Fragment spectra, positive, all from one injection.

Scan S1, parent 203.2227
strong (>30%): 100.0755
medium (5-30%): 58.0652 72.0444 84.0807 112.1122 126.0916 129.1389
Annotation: Ion formula probably C10H27N4+. The spectrum may be mixed. RT = 410 s Collision energy 50.

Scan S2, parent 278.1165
strong (>30%): 60.0807 [C3H10N+] 100.0392 [C4H6NO2+] 168.8324 194.1435
Annotation: Ion formula probably C10H20N3O4S+. This scan alone may not settle the call. RT = 410 s Collision energy 50.

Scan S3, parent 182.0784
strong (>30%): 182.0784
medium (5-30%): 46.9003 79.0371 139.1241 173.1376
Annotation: Ion formula probably C7H13NNaO3+. This scan alone may not settle the call. The spectrum may be mixed. RT = 408 s Collision energy 50.

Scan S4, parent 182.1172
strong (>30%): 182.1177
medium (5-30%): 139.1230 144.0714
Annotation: Ion formula probably C10H16NO2+. This scan alone may not settle the call. The spectrum may be mixed. RT = 409 s Collision energy 50.

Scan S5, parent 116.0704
strong (>30%): 70.0650 [C4H8N+ loss of CH2O2]
medium (5-30%): 72.0672 72.0805 [C4H10N+ loss of CO2] 116.0711 [C5H10NO2+ precursor]
Annotation: Ion C5H10NO2+, likely [M+H]+ of C5H9NO2; structure open. RT = 409 s Collision energy 50.
Chance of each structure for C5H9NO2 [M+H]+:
Proline, O=C(O)C1CCCN1: 0.37
3-amino-4,4-dimethyloxetan-2-one, CC1(C)OC(=O)C1N: 0.03
something else: 0.60

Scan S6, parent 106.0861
strong (>30%): 70.0652 [C4H8N+ loss of 2 H2O] 88.0757 [C4H10NO+ loss of H2O] 106.0862 [C4H12NO2+ precursor]
medium (5-30%): 45.0333 [C2H5O+ loss of C2H7NO]
Annotation: Ion C4H12NO2+, likely [M+H]+ of C4H11NO2; structure open. RT = 407 s Collision energy 50.
Chance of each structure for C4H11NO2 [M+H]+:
Diethanolamine, OCCNCCO: 0.37
1-(dimethylamino)ethane-1,2-diol, CN(C)C(O)CO: 0.06
1-aminobutane-1,3-diol, CC(O)CC(N)O: 0.06
something else: 0.51

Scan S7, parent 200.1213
strong (>30%): 141.0479 [C6H9N2S+ loss of C3H9N] 200.1251
medium (5-30%): 60.0809 [C3H10N+] 72.0505 126.0241 [C5H6N2S+•] 197.8504
Annotation: Ion formula probably C9H18N3S+. RT = 408 s Collision energy 50.

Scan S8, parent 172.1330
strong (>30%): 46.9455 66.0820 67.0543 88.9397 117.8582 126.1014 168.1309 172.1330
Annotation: Ion formula probably C9H18NO2+. Much of the strong signal is not assigned to this ion. RT = 406 s Collision energy 50.

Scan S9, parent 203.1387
strong (>30%): 100.0757 [C5H10NO+] 112.1124 [C7H14N+ loss of C2H5NO3] 129.1388 [C7H17N2+ loss of C2H2O3]
medium (5-30%): 84.0809 [C5H10N+] 106.9079
Annotation: Tentatively N-Acetylisoputreanine, CC(=O)NCCCNCCCC(=O)O (C9H18N2O3, [M+H]+). The spectrum may be mixed. RT = 406 s Collision energy 50.
Chance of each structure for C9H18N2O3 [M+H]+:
N-Acetylisoputreanine, CC(=O)NCCCNCCCC(=O)O: 0.57
something else: 0.43

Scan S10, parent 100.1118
strong (>30%): 55.0543 [C4H7+ loss of C2H7N] 100.1120 [C6H14N+ precursor]
medium (5-30%): 56.0493 [C3H6N+ loss of C3H8] 83.0854 [C6H11+ loss of NH3]
Annotation: Ion C6H14N+, likely [M+H]+ of C6H13N; structure open. RT = 411 s Collision energy 50.
Chance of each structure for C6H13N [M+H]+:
Cyclohexylamine, NC1CCCCC1: 0.30
4-Methylpiperidine, CC1CCNCC1: 0.05
CC1CCCCN1: 0.05
2,2,3-trimethylcyclopropan-1-amine, CC1C(N)C1(C)C: 0.05
something else: 0.55

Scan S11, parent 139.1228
strong (>30%): 139.1229 [C8H15N2+ precursor]
medium (5-30%): 70.0652 [C4H8N+ loss of C4H7N] 92.1100 98.0965 [C6H12N+ loss of C2H3N] 111.0919 [C6H11N2+ loss of C2H4]
Annotation: Composition C8H15N2+; not identified further. RT = 410 s Collision energy 50.

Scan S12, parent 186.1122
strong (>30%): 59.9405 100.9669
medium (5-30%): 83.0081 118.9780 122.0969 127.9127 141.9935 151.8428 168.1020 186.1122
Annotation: Composition C9H16NO3+; not identified further. This scan alone may not settle the call. Much of the strong signal is not assigned to this ion. The spectrum may be mixed. RT = 407 s Collision energy 50.

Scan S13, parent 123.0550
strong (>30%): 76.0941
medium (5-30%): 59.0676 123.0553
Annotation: Ion formula probably C6H7N2O+. Much of the strong signal is not assigned to this ion. The spectrum may be mixed. RT = 408 s Collision energy 50.

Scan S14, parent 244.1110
strong (>30%): 60.0806 [C3H10N+ protonated trimethylamine] 126.0245 [C5H6N2S+•] 141.0479 [C6H9N2S+]
medium (5-30%): 200.1217 [C9H18N3S+ loss of CO2]
Annotation: Likely S-methyl-ergothioneine, CSc1ncc(CC(C(=O)[O-])[N+](C)(C)C)[nH]1 (C10H17N3O2S, [M+H]+). Likely class: Carboxylic acids and derivatives. RT = 407 s Collision energy 50.
Chance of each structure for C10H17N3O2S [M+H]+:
S-methyl-ergothioneine, CSc1ncc(CC(C(=O)[O-])[N+](C)(C)C)[nH]1: 0.81
something else: 0.19

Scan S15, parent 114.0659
strong (>30%): 44.0494 [C2H6N+ loss of C2H2N2O] 114.0659 [C4H8N3O+ precursor]
medium (5-30%): 43.0177 [C2H3O+ loss of C2H5N3] 72.0808
Annotation: Likely Creatinine, CN1CC(=O)NC1=N (C4H7N3O, [M+H]+). Likely class: Carboxylic acids and derivatives. RT = 408 s Collision energy 50.
Chance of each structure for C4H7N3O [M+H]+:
Creatinine, CN1CC(=O)NC1=N: 0.87
something else: 0.13

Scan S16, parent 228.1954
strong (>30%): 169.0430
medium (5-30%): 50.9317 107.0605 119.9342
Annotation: Ion formula probably C13H26NO2+. Much of the strong signal is not assigned to this ion. RT = 411 s Collision energy 50.

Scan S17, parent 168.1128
strong (>30%): 123.0111 153.0898 [C7H11N3O+•]
medium (5-30%): 46.0651 [C2H8N+] 58.0649 [C3H8N+]
Annotation: Ion C8H14N3O+, likely [M+H]+ of C8H13N3O; structure open. The spectrum may be mixed. RT = 408 s Collision energy 50.

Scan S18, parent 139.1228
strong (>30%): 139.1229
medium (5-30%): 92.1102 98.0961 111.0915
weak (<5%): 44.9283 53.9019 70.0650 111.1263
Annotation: Composition C8H15N2+; not identified further. RT = 405 s Collision energy 50.

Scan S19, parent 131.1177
strong (>30%): 131.1180 [C6H15N2O+ precursor]
medium (5-30%): 44.0494 [C2H6N+ loss of C4H9NO] 77.8983 88.0760 [C4H10NO+ loss of C2H5N] 115.1527
Annotation: Ion C6H15N2O+, likely [M+H]+ of C6H14N2O; structure open. RT = 410 s Collision energy 50.

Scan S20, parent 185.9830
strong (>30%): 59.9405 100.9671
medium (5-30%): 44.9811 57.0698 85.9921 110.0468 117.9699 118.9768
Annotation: Reads as inorganic or metal-containing ion. RT = 408 s Collision energy 50.

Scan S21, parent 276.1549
strong (>30%): 60.0807 [C3H10N+] 109.0398 [C5H5N2O+] 128.0347 [C5H6NO3+]
medium (5-30%): 110.0001 110.0240 [C5H4NO2+]
Annotation: Ion formula probably C11H22N3O5+. RT = 407 s Collision energy 50.

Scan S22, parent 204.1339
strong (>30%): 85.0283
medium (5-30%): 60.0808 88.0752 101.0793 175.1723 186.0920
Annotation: Tentative formulas, best first: C8H18N3O3+, score 0.72. Under C8H18N3O3+: fragment formulas: 88.0752 C4H10NO+, 85.0283 C4H5O2+, 60.0808 C3H10N+. The spectrum may be mixed. RT = 408 s Collision energy 50.

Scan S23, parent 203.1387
strong (>30%): 100.0756 [C5H10NO+]
medium (5-30%): 58.0652 [C3H8N+] 72.0445 [C3H6NO+] 112.1115 [C7H14N+ loss of C2H5NO3] 126.0912 [C7H12NO+ loss of C2H7NO2] 129.1390 [C7H17N2+ loss of C2H2O3] 203.1388 [C9H19N2O3+ precursor]
weak (<5%): 98.0603 [C5H8NO+]
Annotation: Tentatively N-Acetylisoputreanine, CC(=O)NCCCNCCCC(=O)O (C9H18N2O3, [M+H]+). RT = 411 s Collision energy 50.
Chance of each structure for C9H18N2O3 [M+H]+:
N-Acetylisoputreanine, CC(=O)NCCCNCCCC(=O)O: 0.67
something else: 0.33

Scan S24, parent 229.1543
strong (>30%): 70.0650 [C4H8N+] 142.0861 [C7H12NO2+ loss of C4H9NO] 229.1545 [C11H21N2O3+ precursor]
medium (5-30%): 58.0650 [C3H8N+] 60.0807 [C3H10N+]
weak (<5%): 59.0729 96.0809 [C6H10N+] 114.0549 [C5H8NO2+] 114.0914 [C6H12NO+] 124.0752 [C7H10NO+]
Annotation: Tentatively Tmap, CC(C(=O)N1CCCC1C(=O)[O-])[N+](C)(C)C (C11H21N2O3, [M]+). RT = 407 s Collision energy 50.
Chance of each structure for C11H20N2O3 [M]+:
Tmap, CC(C(=O)N1CCCC1C(=O)[O-])[N+](C)(C)C: 0.70
something else: 0.30

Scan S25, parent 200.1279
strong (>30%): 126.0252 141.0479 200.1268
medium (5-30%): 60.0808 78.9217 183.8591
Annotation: Ion formula probably C10H18NO3+. This scan alone may not settle the call. Much of the strong signal is not assigned to this ion. The spectrum may be mixed. RT = 406 s Collision energy 50.

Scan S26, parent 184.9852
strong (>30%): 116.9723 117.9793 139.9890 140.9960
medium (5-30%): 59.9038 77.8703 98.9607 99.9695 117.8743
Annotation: Reads as inorganic or metal-containing ion. RT = 408 s Collision energy 50.

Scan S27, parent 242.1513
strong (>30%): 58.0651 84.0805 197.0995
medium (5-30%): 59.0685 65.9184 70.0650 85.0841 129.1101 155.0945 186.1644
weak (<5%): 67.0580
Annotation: Fragments with one fitting formula: 84.0805 C5H10N+, 70.0650 C4H8N+, 58.0651 C3H8N+. Often a marker: 84.0805 (lysine or pipecolate immonium), 70.0650 (proline immonium); isomers are possible. The spectrum may be mixed. RT = 410 s Collision energy 50.

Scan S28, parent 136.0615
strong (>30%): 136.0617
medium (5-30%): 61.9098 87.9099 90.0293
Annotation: Ion formula probably C5H6N5+. RT = 409 s Collision energy 50.

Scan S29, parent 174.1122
strong (>30%): 174.1121 [C8H16NO3+ precursor]
medium (5-30%): 58.0654 [C3H8N+] 92.9295 114.0916 [C6H12NO+ loss of C2H4O2]
Annotation: Ion C8H16NO3+, likely [M+H]+ of C8H15NO3; structure open. RT = 411 s Collision energy 50.
Chance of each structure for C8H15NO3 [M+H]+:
CN(C)C1COC2C(O)COC21: 0.16
6-Acetamidohexanoic acid, CC(=O)NCCCCCC(=O)O: 0.04
something else: 0.80

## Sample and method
Source: Homo sapiens (uninfected)
MS platform: Thermo Orbitrap Exploris 240
Sample: material: red blood cells; time: 8 h; treatment: vehicle (DMSO); health: uninfected; chromatography: HILIC; Atlantis Premier BEH Z-HILIC (100 x 2.1mm, 1.7um)
Study: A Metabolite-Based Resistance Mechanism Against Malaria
